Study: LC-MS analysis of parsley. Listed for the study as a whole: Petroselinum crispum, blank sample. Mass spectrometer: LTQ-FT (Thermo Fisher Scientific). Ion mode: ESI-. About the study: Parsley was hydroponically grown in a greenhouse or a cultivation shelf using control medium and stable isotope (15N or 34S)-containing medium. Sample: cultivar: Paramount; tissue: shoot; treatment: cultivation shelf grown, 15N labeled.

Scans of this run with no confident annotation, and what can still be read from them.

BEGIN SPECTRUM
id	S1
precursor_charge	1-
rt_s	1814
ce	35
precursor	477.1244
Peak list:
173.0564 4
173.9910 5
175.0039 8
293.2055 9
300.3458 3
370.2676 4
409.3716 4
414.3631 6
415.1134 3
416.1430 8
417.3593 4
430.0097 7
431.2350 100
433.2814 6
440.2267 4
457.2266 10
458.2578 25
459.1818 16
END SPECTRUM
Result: Ion formula probably C19H25O14-. Another ion of the same compound would help confirm this. Some main peaks are unassigned, so the spectrum may be mixed.

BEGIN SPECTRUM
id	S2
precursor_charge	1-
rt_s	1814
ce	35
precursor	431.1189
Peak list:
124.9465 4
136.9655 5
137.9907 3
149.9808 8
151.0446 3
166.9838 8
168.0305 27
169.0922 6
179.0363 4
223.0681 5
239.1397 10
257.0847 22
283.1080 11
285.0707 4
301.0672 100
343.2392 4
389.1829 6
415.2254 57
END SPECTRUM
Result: The ion is C18H23O12-. A better scan would help confirm this. Some main peaks are unassigned, so the spectrum may be mixed.

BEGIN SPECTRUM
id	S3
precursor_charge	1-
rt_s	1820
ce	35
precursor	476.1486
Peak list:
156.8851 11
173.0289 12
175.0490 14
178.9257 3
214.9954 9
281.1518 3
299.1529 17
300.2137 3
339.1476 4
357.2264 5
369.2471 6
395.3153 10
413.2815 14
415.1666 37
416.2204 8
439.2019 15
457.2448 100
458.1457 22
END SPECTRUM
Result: Ion formula probably C20H27O13-. What was isolated is the M+1 isotope of that ion.

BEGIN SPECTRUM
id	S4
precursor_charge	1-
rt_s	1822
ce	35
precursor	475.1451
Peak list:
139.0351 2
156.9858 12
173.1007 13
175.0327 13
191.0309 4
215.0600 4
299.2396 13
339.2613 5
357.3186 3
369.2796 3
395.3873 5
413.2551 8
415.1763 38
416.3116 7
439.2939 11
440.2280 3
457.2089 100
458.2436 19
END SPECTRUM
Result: The ion is C20H27O13-. A better scan would help confirm this. Some main peaks are unassigned, so the spectrum may be mixed.

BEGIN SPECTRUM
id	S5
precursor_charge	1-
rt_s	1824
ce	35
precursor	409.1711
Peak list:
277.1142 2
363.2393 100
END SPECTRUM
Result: Ion formula probably C17H29O11-. A better scan would help confirm this. Some main peaks are unassigned, so the spectrum may be mixed.

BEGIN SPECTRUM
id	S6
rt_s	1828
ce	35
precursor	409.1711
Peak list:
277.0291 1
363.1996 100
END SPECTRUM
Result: Ion formula probably C17H29O11-. A better scan would help confirm this. Some main peaks are unassigned, so the spectrum may be mixed.

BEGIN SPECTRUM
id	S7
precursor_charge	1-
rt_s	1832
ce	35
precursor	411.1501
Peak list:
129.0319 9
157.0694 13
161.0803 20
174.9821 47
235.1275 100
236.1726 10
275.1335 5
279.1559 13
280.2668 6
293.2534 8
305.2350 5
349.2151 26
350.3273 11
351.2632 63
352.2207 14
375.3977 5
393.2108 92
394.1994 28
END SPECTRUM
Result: The ion is C16H27O12-. A better scan would help confirm this. Some main peaks are unassigned, so the spectrum may be mixed.

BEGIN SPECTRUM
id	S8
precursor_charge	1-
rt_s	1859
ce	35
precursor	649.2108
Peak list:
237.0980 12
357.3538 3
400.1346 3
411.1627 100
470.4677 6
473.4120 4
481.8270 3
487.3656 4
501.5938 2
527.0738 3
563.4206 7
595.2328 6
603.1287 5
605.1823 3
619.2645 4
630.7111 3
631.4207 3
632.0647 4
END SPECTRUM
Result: No formula scored well. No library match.

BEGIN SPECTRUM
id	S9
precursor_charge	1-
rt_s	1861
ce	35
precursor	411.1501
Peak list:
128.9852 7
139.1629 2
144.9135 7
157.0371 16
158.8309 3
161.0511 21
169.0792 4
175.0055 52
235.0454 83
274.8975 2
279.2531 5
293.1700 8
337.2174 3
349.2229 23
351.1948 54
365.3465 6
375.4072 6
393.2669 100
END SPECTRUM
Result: The ion is C16H27O12-. A better scan would help confirm this. Some main peaks are unassigned, so the spectrum may be mixed.

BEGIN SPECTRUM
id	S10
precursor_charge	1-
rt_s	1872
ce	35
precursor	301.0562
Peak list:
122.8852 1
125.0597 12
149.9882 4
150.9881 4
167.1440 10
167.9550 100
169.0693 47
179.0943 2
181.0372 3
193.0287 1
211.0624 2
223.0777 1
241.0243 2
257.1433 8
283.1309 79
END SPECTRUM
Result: Reads as inorganic or metal-containing ion. A better scan would help confirm this.

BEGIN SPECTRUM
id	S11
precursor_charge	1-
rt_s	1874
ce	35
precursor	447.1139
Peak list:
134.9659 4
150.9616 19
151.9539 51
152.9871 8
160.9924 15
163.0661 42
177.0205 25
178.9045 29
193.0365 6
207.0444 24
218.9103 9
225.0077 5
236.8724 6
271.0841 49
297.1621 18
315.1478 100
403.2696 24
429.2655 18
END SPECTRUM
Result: The ion is C18H23O13-. A better scan would help confirm this.

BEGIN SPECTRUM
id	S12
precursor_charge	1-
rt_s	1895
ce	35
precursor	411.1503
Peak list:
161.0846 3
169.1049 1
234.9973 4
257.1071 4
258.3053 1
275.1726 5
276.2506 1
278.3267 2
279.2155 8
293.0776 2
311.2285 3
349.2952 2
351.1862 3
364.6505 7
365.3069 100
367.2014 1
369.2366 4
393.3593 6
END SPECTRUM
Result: The ion is C16H27O12-. A better scan would help confirm this. Some main peaks are unassigned, so the spectrum may be mixed.

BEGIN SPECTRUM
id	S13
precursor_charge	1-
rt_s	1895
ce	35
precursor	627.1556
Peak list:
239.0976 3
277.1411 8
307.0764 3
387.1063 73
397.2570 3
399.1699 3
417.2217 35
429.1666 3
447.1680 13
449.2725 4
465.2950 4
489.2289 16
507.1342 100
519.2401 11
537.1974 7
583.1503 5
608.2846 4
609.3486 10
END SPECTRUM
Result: Ion formula probably C27H31O17-. A better scan would help confirm this.

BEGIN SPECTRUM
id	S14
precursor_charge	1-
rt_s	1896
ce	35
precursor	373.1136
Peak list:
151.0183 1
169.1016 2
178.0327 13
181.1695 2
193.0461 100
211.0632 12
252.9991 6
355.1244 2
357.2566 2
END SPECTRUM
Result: Ion formula probably C16H21O10-. Some main peaks are unassigned, so the spectrum may be mixed.

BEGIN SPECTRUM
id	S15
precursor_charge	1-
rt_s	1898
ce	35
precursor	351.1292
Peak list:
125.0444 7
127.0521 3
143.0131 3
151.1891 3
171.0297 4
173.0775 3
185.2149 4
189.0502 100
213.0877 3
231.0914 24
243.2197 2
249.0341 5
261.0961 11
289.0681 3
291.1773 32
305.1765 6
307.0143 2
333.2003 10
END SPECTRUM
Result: Ion formula probably C14H23O10-. A better scan would help confirm this. Some main peaks are unassigned, so the spectrum may be mixed.

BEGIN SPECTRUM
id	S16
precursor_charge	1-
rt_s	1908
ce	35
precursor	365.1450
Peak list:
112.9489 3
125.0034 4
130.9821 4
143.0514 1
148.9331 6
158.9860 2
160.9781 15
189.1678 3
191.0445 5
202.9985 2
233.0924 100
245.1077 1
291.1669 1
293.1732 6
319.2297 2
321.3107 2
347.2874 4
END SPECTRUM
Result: Ion formula probably C15H25O10-. Another ion of the same compound would help confirm this. Some main peaks are unassigned, so the spectrum may be mixed.

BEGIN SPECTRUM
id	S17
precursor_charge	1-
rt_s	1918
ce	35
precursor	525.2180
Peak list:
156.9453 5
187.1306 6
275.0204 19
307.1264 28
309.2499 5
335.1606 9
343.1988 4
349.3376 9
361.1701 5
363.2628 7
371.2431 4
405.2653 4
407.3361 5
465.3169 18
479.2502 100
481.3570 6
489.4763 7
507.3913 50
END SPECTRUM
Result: Ion formula probably C22H37O14-. A better scan would help confirm this. Some main peaks are unassigned, so the spectrum may be mixed.

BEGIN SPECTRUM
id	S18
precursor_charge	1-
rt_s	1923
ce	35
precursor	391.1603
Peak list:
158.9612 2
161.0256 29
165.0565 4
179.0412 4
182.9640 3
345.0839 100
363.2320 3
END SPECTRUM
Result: Ion formula probably C17H27O10-. A better scan would help confirm this. Some main peaks are unassigned, so the spectrum may be mixed.

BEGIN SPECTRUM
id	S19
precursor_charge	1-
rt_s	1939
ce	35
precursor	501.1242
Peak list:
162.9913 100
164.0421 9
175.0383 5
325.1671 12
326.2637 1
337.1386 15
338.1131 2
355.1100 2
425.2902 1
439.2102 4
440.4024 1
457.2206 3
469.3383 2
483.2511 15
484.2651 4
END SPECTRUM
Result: The ion is C21H25O14-. A better scan would help confirm this. Some main peaks are unassigned, so the spectrum may be mixed.

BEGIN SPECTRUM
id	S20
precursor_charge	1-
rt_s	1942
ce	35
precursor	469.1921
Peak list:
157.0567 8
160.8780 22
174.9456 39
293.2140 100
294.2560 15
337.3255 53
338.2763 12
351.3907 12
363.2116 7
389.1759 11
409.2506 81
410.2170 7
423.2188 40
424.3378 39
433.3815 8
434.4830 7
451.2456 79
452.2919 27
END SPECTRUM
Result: The ion is C19H33O13-. A better scan would help confirm this. Some main peaks are unassigned, so the spectrum may be mixed.

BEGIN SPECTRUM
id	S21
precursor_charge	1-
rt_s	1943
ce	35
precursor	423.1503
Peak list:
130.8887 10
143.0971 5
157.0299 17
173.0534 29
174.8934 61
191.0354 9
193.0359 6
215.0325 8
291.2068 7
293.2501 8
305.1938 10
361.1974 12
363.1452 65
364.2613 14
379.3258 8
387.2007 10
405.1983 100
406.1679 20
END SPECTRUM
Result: The ion is C17H27O12-. A better scan would help confirm this. Some main peaks are unassigned, so the spectrum may be mixed.

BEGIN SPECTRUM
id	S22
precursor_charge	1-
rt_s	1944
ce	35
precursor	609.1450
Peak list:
201.0480 6
216.9453 5
240.0765 5
241.1007 8
255.2939 7
257.1370 5
271.2661 5
283.0764 11 C20H11O2-
284.0760 100
285.0723 73
299.0571 86 C16H11O6-
309.0441 10
327.0884 39 C18H15O6-
339.1729 12
351.0825 7
357.1089 17
483.2521 6
591.3761 11
END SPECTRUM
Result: Ion formula probably C27H29O16-.

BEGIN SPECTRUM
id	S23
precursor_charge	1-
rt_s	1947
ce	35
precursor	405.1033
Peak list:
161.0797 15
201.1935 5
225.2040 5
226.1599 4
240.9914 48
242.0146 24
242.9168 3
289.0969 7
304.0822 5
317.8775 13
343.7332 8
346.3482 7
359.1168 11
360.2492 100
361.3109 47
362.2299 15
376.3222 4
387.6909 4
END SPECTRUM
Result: The ion is C16H21O12-. Another ion of the same compound would help confirm this. Some main peaks are unassigned, so the spectrum may be mixed.

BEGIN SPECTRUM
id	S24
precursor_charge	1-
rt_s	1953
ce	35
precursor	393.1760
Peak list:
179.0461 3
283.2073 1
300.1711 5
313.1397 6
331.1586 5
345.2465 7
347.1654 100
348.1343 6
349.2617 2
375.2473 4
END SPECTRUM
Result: Ion formula probably C17H29O10-.

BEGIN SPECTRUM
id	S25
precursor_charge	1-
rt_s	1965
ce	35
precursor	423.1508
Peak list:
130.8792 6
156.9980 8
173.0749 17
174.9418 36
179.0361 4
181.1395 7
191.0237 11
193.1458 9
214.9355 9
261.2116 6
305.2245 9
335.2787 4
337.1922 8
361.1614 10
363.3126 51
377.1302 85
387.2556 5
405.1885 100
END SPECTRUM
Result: Ion formula probably C17H27O12-. Another ion of the same compound would help confirm this. Some main peaks are unassigned, so the spectrum may be mixed.
